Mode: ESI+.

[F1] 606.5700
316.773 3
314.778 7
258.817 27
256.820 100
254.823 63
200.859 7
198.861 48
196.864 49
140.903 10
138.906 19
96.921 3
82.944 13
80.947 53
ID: Reads as inorganic or metal-containing ion. Confidence 0.80. tR 0.6 min.

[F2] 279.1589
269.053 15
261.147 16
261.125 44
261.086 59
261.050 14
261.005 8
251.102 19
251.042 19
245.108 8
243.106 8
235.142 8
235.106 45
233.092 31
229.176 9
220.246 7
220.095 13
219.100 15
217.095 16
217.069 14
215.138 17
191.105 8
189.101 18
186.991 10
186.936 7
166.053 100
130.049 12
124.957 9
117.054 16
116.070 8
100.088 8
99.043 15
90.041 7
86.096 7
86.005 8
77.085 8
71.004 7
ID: The ion is C16H23O4+. This scan alone may not settle the call. tR 0.8 min.

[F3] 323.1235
323.124 100 C15H19N2O6+ (precursor)
316.127 1
306.098 2
305.149 3
305.112 19 C15H17N2O5+
305.077 3
295.130 2
295.096 1
291.098 3
287.101 2 C15H15N2O4+
279.134 3
278.102 3 C14H16NO5+
277.117 5 C14H17N2O4+
263.104 3
261.123 2 C14H17N2O3+
260.891 1
245.114 1
243.137 1
241.044 1
231.098 1
208.253 1
205.122 1 C13H17O2+
205.022 1
192.067 1
180.894 3
161.040 1
144.862 1
128.842 1
91.107 1
74.919 1
73.928 1
71.068 1
69.888 1
ID: Ion C15H19N2O6+, likely [M+H]+ of C15H18N2O6; structure open. Confidence 0.82. tR 0.7 min.

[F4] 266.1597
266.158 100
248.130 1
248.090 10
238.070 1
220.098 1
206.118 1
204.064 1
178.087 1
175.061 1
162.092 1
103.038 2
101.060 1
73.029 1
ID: Best ion formula, uncertain: C11H24NO6+. This ion alone may not settle the call. tR 0.8 min.

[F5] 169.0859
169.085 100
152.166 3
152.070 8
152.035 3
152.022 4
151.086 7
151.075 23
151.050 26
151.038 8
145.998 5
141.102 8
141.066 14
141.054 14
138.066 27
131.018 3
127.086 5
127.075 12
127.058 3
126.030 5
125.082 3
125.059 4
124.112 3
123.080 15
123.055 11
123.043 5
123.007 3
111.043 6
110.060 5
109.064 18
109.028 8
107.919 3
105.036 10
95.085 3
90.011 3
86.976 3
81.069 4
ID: Ion C9H13O3+, likely [M+H]+ of C9H12O3; structure open. tR 0.8 min.

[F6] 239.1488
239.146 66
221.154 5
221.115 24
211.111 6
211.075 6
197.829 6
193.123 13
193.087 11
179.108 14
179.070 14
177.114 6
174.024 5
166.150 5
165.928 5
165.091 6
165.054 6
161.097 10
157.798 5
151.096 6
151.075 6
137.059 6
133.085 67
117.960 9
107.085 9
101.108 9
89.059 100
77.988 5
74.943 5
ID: Small ions: 151.096 C6H15O4+, 133.085 C6H13O3+, 89.059 C4H9O2+. Possible markers: 133.085 (polyethylene glycol unit), 89.059 (polyethylene glycol unit). Tentative formulas, best first: C10H23O6+ (score 0.43, explains 43%). tR 0.8 min.

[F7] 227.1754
227.175 100 C12H23N2O2+ (precursor)
209.164 31 C12H21N2O+
209.093 2
199.111 2
199.074 1
181.085 1
114.090 1
100.112 37 C6H14N+
96.080 1
ID: Ion C12H23N2O2+, likely [M+H]+ of C12H22N2O2; structure open. Confidence 0.90. tR 0.8 min.
Ranked candidates for C12H22N2O2 [M+H]+: 1,8-diazacyclotetradeca-7,14-diene-7,14-diol, OC1=NCCCCCC(O)=NCCCCC1 (0.24); 1,8-diazacyclotetradecane-2,7-dione, O=C1CCCCC(=O)NCCCCCCN1 (0.11); 6-(3,4,5,6-tetrahydro-2H-azepin-7-ylamino)hexanoic acid, O=C(O)CCCCCNC1=NCCCCC1 (0.06); something else (0.59)

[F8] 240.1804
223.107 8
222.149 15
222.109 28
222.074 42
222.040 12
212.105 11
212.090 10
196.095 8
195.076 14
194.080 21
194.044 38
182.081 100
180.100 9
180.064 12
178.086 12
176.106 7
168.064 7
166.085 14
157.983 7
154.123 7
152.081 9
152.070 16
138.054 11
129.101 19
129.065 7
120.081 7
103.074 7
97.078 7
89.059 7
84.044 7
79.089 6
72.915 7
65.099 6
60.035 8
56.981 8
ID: The ion is C10H26NO5+. This scan alone may not settle the call. tR 0.8 min.

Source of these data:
Source given for the study: environmental samples
MS platform: LTQ Orbitrap Elite
Study design: Coastal water and aerosol samples were collected near a sewage-polluted river mouth and at a reference site to test whether coastal water pollution transfers to air in sea spray aerosol. Non-targeted LC-MS/MS was used to find chemical links between polluted water and aerosol.
Run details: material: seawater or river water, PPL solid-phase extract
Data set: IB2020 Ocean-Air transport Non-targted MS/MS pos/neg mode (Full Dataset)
